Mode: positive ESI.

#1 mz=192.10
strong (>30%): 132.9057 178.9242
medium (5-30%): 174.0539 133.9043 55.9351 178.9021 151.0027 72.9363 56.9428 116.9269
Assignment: Reads as inorganic or metal-containing ion. (p = 0.80). tR 8.3 min.

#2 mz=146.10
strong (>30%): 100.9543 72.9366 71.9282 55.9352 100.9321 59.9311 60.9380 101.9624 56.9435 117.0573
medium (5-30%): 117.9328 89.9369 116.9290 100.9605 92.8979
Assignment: Reads as inorganic or metal-containing ion. (p = 0.80). tR 8.3 min.

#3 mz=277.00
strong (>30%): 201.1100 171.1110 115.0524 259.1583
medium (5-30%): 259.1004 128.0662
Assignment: Reads as inorganic or metal-containing ion. This scan alone may not settle the call. (p = 0.78). tR 8.3 min.

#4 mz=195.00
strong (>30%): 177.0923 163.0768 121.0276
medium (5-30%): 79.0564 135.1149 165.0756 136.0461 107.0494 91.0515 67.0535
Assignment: No confident formula. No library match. tR 8.3 min.

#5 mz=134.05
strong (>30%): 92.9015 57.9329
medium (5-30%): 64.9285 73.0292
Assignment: Reads as inorganic or metal-containing ion. This scan alone may not settle the call. (p = 0.78). tR 8.3 min.

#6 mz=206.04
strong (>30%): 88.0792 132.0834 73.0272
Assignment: Reads as inorganic or metal-containing ion. This scan alone may not settle the call. (p = 0.78). tR 8.3 min.

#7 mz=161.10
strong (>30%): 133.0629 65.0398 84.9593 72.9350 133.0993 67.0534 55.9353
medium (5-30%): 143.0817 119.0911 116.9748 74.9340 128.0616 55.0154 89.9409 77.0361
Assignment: Reads as inorganic or metal-containing ion. This scan alone may not settle the call. (p = 0.78). tR 8.4 min.

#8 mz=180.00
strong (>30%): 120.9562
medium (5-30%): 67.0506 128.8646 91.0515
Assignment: Reads as inorganic or metal-containing ion. This scan alone may not settle the call. (p = 0.78). tR 8.3 min.

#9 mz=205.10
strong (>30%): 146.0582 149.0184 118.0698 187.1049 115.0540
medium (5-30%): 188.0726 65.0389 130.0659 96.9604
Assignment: Reads as inorganic or metal-containing ion. This scan alone may not settle the call. (p = 0.78). tR 8.3 min.

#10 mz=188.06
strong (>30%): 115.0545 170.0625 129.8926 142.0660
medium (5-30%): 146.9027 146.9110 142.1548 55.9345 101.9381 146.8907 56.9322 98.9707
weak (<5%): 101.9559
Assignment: Reads as inorganic or metal-containing ion. This scan alone may not settle the call. (p = 0.78). tR 8.3 min.

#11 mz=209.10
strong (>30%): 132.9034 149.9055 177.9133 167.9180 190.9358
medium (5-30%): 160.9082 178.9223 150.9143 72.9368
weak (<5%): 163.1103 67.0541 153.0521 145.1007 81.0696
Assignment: Reads as inorganic or metal-containing ion. (p = 0.80). tR 8.3 min.

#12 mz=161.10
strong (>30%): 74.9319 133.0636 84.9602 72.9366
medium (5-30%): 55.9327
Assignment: Reads as inorganic or metal-containing ion. This scan alone may not settle the call. (p = 0.78). tR 8.3 min.

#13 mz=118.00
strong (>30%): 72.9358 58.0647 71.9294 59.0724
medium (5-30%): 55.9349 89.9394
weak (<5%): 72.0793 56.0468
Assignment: Reads as inorganic or metal-containing ion. (p = 0.80). tR 8.3 min.

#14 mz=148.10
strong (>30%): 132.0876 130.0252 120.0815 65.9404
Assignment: Reads as inorganic or metal-containing ion. This scan alone may not settle the call. (p = 0.75). tR 8.3 min.

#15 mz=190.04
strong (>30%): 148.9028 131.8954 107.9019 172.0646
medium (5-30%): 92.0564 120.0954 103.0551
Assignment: Reads as inorganic or metal-containing ion. This scan alone may not settle the call. (p = 0.78). tR 8.3 min.

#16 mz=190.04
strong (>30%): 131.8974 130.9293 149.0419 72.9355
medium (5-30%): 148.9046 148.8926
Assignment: Reads as inorganic or metal-containing ion. This scan alone may not settle the call. (p = 0.78). tR 8.3 min.

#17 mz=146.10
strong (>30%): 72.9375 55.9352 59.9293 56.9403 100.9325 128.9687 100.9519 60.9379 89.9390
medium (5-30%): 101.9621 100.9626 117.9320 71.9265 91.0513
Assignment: Reads as inorganic or metal-containing ion. (p = 0.80). tR 8.3 min.

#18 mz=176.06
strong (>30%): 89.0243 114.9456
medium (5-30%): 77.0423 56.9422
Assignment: Reads as inorganic or metal-containing ion. This scan alone may not settle the call. (p = 0.78). tR 8.3 min.

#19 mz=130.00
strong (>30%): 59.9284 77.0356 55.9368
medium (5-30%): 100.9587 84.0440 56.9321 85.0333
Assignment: Reads as inorganic or metal-containing ion. This scan alone may not settle the call. (p = 0.78). tR 8.3 min.

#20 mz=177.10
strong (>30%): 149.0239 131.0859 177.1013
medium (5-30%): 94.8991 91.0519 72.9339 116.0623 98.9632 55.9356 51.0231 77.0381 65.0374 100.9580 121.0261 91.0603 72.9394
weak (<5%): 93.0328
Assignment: Reads as inorganic or metal-containing ion. This scan alone may not settle the call. (p = 0.78). tR 8.3 min.

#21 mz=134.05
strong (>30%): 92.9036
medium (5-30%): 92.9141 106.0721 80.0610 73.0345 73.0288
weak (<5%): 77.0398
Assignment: Reads as inorganic or metal-containing ion. This scan alone may not settle the call. (p = 0.78). tR 8.3 min.

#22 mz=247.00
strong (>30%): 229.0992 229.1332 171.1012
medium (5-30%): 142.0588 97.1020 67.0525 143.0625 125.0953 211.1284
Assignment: Reads as inorganic or metal-containing ion. This scan alone may not settle the call. (p = 0.78). tR 8.3 min.

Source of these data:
Organism or sample type: Mus musculus
MS platform: ABI Sciex 5600 TripleTOF
Study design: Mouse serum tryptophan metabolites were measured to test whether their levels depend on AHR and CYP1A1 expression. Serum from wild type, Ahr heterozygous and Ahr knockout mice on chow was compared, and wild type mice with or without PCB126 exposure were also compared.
Treatment: none (chow diet)
Genotype: Ahr knockout (Ahr-/-)
Material: serum
Run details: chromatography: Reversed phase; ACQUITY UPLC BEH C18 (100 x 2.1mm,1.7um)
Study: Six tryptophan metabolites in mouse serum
